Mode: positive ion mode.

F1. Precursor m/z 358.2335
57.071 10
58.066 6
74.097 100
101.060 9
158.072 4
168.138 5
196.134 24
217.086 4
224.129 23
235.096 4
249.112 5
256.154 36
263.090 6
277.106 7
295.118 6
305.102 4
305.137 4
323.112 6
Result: Ion formula probably C17H32N3O5+. This ion alone may not settle the call. Confidence 0.75. RT 3.9 min.
Peak formulas, by exact mass: m/z 256.154 C13H22NO4+ loss of C4H10N2O | m/z 224.129 C12H18NO3+ loss of C5H14N2O2 | m/z 196.134 C11H18NO2+ loss of C6H14N2O3 | m/z 168.138 C10H18NO+ loss of C7H14N2O4 | m/z 158.072 C9H8N3+ | m/z 101.060 C5H9O2+ | m/z 74.097 C4H12N+ | m/z 58.066 C3H8N+ | m/z 57.071 C4H9+

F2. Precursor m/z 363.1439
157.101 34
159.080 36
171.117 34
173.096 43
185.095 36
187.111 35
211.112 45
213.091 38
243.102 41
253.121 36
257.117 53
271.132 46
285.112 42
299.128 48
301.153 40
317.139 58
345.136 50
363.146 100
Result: C19H23O7+; most likely C19H22O7 as [M+H]+. No structure assigned. Confidence 0.89. RT 4.0 min.
Chance of each structure for C19H22O7 [M+H]+: 0.12 Nagilactone C, CC(C)c1oc(=O)cc2c1C(O)C1OC(=O)C3(C)C(O)C4OC4C2(C)C13 | 0.88 something else
Peak formulas, by exact mass: m/z 363.146 precursor | m/z 317.139 C18H21O5+ loss of CH2O2 | m/z 285.112 C17H17O4+ loss of C2H6O3 | m/z 243.102 C15H15O3+ loss of C4H8O4 | m/z 213.091 C14H13O2+ loss of C5H10O5 | m/z 211.112 C15H15O+ loss of C4H8O6 | m/z 187.111 C13H15O+ loss of C6H8O6 | m/z 173.096 C12H13O+ loss of C7H10O6 | m/z 171.117 C13H15+ loss of C6H8O7 | m/z 159.080 C11H11O+ | m/z 157.101 C12H13+

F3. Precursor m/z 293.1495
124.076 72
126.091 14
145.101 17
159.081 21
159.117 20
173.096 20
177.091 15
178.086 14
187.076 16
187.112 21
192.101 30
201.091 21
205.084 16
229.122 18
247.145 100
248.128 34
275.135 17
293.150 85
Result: Ion formula probably C15H21N2O4+. Confidence 0.52. RT 4.0 min.
Chance of each structure for C15H20N2O4 [M+H]+: 0.37 Epiderstatin, CC1CC(C)C(O)=NC1=CC(=O)CC1CC(=O)N=C(O)C1 | 0.63 something else
Peak formulas, by exact mass: m/z 293.150 precursor | m/z 247.145 C14H19N2O2+ loss of CH2O2 | m/z 201.091 C13H13O2+ loss of C2H8N2O2 | m/z 187.112 C13H15O+ loss of C2H6N2O3 | m/z 187.076 C12H11O2+ loss of C3H10N2O2 | m/z 177.091 C11H13O2+ loss of C4H8N2O2 | m/z 173.096 C12H13O+ loss of C3H8N2O3 | m/z 159.117 C12H15+ loss of C3H6N2O4 | m/z 159.081 C11H11O+ loss of C4H10N2O3 | m/z 145.101 C11H13+ loss of C4H8N2O4 | m/z 126.091 C7H12NO+ loss of C8H9NO3 | m/z 124.076 C7H10NO+ loss of C8H11NO3

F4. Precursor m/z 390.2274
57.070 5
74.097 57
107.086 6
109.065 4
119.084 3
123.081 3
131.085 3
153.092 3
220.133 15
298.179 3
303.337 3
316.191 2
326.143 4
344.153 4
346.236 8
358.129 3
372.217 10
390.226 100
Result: Formula candidates: C22H32NO5+, score 0.93. Assuming C22H32NO5+: assigned ions: 220.133 C13H18NO2+, 153.092 C9H13O2+, 131.085 C10H11+, 123.081 C8H11O+, 109.065 C7H9O+, 107.086 C8H11+, 74.097 C4H12N+, 57.070 C4H9+. RT 4.0 min.

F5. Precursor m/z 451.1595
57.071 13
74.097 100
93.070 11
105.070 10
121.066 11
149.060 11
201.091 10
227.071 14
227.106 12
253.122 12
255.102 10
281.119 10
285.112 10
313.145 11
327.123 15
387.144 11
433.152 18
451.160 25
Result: Neutral losses: CH2O2 + H2O to 387.144. Low-mass fragments fit 121.066 C8H9O+, 105.070 C8H9+, 93.070 C7H9+, 74.097 C4H12N+. RT 4.1 min.

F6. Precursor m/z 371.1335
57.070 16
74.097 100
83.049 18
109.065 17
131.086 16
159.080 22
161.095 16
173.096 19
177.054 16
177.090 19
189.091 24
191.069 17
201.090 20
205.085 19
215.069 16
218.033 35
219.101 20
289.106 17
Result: Ion formula probably C17H23O9+. A better scan would help confirm this. RT 4.1 min.

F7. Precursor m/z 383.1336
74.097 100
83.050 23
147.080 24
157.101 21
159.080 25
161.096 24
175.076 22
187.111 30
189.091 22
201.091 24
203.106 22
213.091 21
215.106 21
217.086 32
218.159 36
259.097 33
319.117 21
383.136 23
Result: C18H23O9+; most likely C18H22O9 as [M+H]+. No structure assigned. Confidence 0.92. RT 4.1 min.
Peak formulas, by exact mass: m/z 383.136 precursor | m/z 259.097 C15H15O4+ loss of C3H8O5 | m/z 217.086 C13H13O3+ loss of C5H10O6 | m/z 215.106 C14H15O2+ loss of C4H8O7 | m/z 213.091 C14H13O2+ loss of C4H10O7 | m/z 203.106 C13H15O2+ loss of C5H8O7 | m/z 201.091 C13H13O2+ loss of C5H10O7 | m/z 189.091 C12H13O2+ loss of C6H10O7 | m/z 175.076 C11H11O2+ | m/z 161.096 C11H13O+ | m/z 159.080 C11H11O+ | m/z 157.101 C12H13+ | m/z 147.080 C10H11O+ | m/z 83.050 C5H7O+

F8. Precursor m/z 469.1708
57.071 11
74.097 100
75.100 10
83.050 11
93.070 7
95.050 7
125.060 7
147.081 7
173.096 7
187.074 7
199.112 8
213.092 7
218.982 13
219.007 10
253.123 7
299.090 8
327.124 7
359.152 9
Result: Low-mass fragments fit 173.096 C12H13O+, 95.050 C6H7O+, 93.070 C7H9+, 83.050 C5H7O+, 74.097 C4H12N+. RT 4.1 min.

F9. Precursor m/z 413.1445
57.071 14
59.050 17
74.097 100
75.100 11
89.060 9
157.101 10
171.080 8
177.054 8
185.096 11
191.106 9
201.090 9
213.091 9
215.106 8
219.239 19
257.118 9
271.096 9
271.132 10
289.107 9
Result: Composition C19H25O10+; not identified further. A better scan would help confirm this. Much of the strong signal is not assigned to this ion. RT 4.1 min.

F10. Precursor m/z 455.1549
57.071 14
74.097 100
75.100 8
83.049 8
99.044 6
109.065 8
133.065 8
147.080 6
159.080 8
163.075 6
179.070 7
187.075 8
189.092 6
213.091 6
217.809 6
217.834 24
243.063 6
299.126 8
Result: Low-mass fragments fit 109.065 C7H9O+, 99.044 C5H7O2+, 83.049 C5H7O+, 74.097 C4H12N+, 57.071 C4H9+. RT 4.2 min.

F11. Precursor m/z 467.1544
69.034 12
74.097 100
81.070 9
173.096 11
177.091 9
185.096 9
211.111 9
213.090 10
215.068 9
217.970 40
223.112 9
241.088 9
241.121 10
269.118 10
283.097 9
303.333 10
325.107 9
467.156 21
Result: Low-mass fragments fit 81.070 C6H9+, 74.097 C4H12N+, 69.034 C4H5O+. RT 4.2 min.

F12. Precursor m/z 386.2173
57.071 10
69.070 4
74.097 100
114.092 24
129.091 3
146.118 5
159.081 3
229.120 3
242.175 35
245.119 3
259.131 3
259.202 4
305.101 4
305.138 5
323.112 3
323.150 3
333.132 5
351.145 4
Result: Ion formula probably C19H32NO7+. The call may need more than this one scan. Confidence 0.62. RT 4.2 min.
Peak formulas, by exact mass: m/z 242.175 C13H24NO3+ loss of C6H8O4 | m/z 146.118 C7H16NO2+ | m/z 114.092 C6H12NO+ | m/z 74.097 C4H12N+ | m/z 69.070 C5H9+ | m/z 57.071 C4H9+

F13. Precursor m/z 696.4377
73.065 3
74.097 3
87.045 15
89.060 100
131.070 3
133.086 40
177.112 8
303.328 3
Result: Likely HO-PEG15-OH, OCCOCCOCCOCCOCCOCCOCCOCCOCCOCCOCCOCCOCCOCCOCCO (C30H62O16, [M+NH4]+). Class: Organooxygen compounds. Confidence 0.89. RT 4.2 min.
Chance of each structure for C30H62O16 [M+NH4]+: 0.89 HO-PEG15-OH, OCCOCCOCCOCCOCCOCCOCCOCCOCCOCCOCCOCCOCCOCCOCCO | 0.11 something else
Peak formulas, by exact mass: m/z 177.112 C8H17O4+ | m/z 133.086 C6H13O3+ | m/z 89.060 C4H9O2+ | m/z 87.045 C4H7O2+

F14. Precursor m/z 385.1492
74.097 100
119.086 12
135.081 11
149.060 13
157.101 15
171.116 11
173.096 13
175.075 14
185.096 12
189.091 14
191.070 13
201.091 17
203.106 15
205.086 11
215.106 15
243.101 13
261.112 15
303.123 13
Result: C18H25O9+; most likely C18H24O9 as [M+H]+. No structure assigned. RT 4.2 min.

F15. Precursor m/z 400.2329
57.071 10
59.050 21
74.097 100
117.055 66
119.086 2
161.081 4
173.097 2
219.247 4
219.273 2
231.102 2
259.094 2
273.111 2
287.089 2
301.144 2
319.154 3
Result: Ion formula probably C20H34NO7+. Confidence 0.51. RT 4.2 min.
Peak formulas, by exact mass: m/z 161.081 C7H13O4+ | m/z 117.055 C5H9O3+ | m/z 59.050 C3H7O+ | m/z 57.071 C4H9+

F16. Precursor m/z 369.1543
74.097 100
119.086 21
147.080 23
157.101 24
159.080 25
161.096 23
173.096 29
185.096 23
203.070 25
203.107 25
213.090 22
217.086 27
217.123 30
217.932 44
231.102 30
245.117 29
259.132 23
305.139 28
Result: Ion formula probably C18H25O8+. Confidence 0.63. RT 4.3 min.
Chance of each structure for C18H24O8 [M+H]+: 0.20 CC(=O)OC1CC(O)C2OC3C=C(C)C(=O)C(O)C3(CO)C1(C)C21CO1 | 0.06 CC1=CC2OC3C(OC(=O)C(C)O)CC(C)(C34CO4)C2(CO)C(O)C1=O | 0.03 C=C1C(=O)OC2C(OC(C)=O)CC3C(O)CC(O)C3(C)C(OC(C)=O)C12 | 0.71 something else
Peak formulas, by exact mass: m/z 305.139 C17H21O5+ loss of CH2O2 + H2O | m/z 245.117 C15H17O3+ loss of C3H8O5 | m/z 231.102 C14H15O3+ loss of C4H10O5 | m/z 217.123 C14H17O2+ loss of C4H8O6 | m/z 217.086 C13H13O3+ loss of C5H12O5 | m/z 203.107 C13H15O2+ loss of C5H10O6 | m/z 203.070 C12H11O3+ loss of C6H14O5 | m/z 185.096 C13H13O+ loss of C5H12O7 | m/z 173.096 C12H13O+ loss of C6H12O7 | m/z 161.096 C11H13O+ | m/z 159.080 C11H11O+ | m/z 157.101 C12H13+ | m/z 147.080 C10H11O+ | m/z 119.086 C9H11+

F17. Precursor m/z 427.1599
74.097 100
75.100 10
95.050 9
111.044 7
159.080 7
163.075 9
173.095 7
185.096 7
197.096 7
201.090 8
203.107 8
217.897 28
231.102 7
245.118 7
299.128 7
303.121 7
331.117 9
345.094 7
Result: Composition C20H27O10+; not identified further. A better scan would help confirm this. Much of the strong signal is not assigned to this ion. RT 4.3 min.

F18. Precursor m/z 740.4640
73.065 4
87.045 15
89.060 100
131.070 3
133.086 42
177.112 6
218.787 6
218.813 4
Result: Likely HO-PEG16-OH, OCCOCCOCCOCCOCCOCCOCCOCCOCCOCCOCCOCCOCCOCCOCCOCCO (C32H66O17, [M+NH4]+). Class: Organooxygen compounds. Confidence 0.83. RT 4.3 min.
Chance of each structure for C32H66O17 [M+NH4]+: 0.83 HO-PEG16-OH, OCCOCCOCCOCCOCCOCCOCCOCCOCCOCCOCCOCCOCCOCCOCCOCCO | 0.17 something else
Peak formulas, by exact mass: m/z 177.112 C8H17O4+ | m/z 133.086 C6H13O3+ | m/z 89.060 C4H9O2+ | m/z 87.045 C4H7O2+

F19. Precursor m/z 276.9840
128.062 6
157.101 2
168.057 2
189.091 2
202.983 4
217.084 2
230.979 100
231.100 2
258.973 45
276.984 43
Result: Likely inorganic or metal-containing ion. Confidence 0.80. RT 4.3 min.

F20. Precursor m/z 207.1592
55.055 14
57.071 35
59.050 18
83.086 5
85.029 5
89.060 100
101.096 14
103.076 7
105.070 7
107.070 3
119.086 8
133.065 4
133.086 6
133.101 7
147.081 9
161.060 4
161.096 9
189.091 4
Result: Likely Triethylene glycol monobutyl ether, CCCCOCCOCCOCCO (C10H22O4, [M+H]+). Class: Organooxygen compounds. Confidence 0.82. RT 4.4 min.
Chance of each structure for C10H22O4 [M+H]+: 0.82 Triethylene glycol monobutyl ether, CCCCOCCOCCOCCO | 0.18 something else
Peak formulas, by exact mass: m/z 133.086 C6H13O3+ loss of C4H10O | m/z 119.086 C9H11+ loss of CH12O4 | m/z 105.070 C8H9+ loss of C2H14O4 | m/z 103.076 C5H11O2+ loss of C5H12O2 | m/z 101.096 C6H13O+ loss of C4H10O3 | m/z 89.060 C4H9O2+ loss of C6H14O2 | m/z 85.029 C4H5O2+ loss of C6H18O2 | m/z 83.086 C6H11+ loss of C4H12O4 | m/z 59.050 C3H7O+ loss of C7H16O3 | m/z 57.071 C4H9+ loss of C6H14O4 | m/z 55.055 C4H7+ loss of C6H16O4

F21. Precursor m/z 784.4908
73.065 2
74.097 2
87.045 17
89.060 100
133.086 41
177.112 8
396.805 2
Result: Likely HO-PEG17-OH, OCCOCCOCCOCCOCCOCCOCCOCCOCCOCCOCCOCCOCCOCCOCCOCCOCCO (C34H70O18, [M+NH4]+). Class: Organooxygen compounds. Confidence 0.87. RT 4.4 min.
Chance of each structure for C34H70O18 [M+NH4]+: 0.87 HO-PEG17-OH, OCCOCCOCCOCCOCCOCCOCCOCCOCCOCCOCCOCCOCCOCCOCCOCCOCCO | 0.13 something else
Peak formulas, by exact mass: m/z 133.086 C6H13O3+ | m/z 89.060 C4H9O2+ | m/z 87.045 C4H7O2+

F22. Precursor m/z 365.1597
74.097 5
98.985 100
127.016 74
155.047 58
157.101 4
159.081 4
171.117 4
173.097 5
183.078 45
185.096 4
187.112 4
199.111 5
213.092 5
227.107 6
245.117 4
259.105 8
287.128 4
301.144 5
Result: Composition C19H25O7+; not identified further. A better scan would help confirm this. Much of the strong signal is not assigned to this ion. RT 4.4 min.

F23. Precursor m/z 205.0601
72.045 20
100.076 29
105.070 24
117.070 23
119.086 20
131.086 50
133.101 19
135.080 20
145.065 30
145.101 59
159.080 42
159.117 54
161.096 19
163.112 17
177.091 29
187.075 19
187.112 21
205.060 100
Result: Composition C6H15NaO4P+; not identified further. This ion alone may not settle the call. Much of the strong signal is not assigned to this ion. RT 4.5 min.

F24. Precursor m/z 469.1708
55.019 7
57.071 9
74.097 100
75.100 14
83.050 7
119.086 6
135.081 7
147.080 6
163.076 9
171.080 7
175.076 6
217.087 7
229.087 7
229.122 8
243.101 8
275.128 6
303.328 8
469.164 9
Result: Low-mass fragments fit 135.081 C9H11O+, 119.086 C9H11+, 83.050 C5H7O+, 74.097 C4H12N+. RT 4.5 min.

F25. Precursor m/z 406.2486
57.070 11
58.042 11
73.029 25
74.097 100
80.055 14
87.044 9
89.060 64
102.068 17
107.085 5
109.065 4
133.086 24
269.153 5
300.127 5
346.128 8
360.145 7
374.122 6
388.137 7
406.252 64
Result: Low-mass fragments fit 133.086 C6H13O3+, 89.060 C4H9O2+, 87.044 C4H7O2+, 74.097 C4H12N+, 73.029 C3H5O2+, 57.070 C4H9+. Possible markers: 133.086 (polyethylene glycol unit), 89.060 (polyethylene glycol unit). RT 4.5 min.

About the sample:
Source given for the study: environmental samples
MS platform: Q Exactive
Material: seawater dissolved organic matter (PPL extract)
Method: LC-MS/MS positive mode, Q Exactive
Setting: CTD cast seawater
Data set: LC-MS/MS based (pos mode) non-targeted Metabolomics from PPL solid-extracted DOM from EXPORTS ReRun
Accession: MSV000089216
